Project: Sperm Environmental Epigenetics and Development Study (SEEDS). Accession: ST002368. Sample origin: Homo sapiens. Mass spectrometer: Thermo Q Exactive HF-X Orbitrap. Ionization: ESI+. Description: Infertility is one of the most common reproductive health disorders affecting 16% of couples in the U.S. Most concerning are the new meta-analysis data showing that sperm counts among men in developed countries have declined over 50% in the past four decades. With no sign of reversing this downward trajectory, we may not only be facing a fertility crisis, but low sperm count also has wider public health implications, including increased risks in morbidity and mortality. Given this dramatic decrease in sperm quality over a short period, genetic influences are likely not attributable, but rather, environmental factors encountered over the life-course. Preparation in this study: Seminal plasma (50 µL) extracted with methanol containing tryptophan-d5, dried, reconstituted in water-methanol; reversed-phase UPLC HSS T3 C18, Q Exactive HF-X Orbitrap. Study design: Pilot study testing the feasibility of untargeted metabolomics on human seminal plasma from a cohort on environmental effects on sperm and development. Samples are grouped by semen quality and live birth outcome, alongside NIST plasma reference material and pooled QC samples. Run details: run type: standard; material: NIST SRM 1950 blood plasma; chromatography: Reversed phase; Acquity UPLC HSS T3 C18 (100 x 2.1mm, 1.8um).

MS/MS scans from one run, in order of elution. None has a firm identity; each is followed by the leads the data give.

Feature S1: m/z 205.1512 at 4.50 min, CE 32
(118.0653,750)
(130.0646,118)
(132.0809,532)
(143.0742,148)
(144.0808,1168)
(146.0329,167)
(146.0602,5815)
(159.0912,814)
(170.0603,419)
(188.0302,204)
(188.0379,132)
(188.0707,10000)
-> Unknown. The spectrum may be mixed.

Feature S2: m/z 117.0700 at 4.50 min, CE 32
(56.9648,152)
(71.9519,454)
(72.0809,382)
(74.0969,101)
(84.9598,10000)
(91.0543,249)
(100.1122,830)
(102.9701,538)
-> Composition C9H9+; not identified further. Possibly formed in the source. Some main peaks are unassigned, so the spectrum may be mixed. The spectrum may be mixed.

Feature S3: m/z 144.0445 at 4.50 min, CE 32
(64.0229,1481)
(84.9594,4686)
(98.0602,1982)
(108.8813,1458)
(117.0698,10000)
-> Not annotated. The spectrum may be mixed.
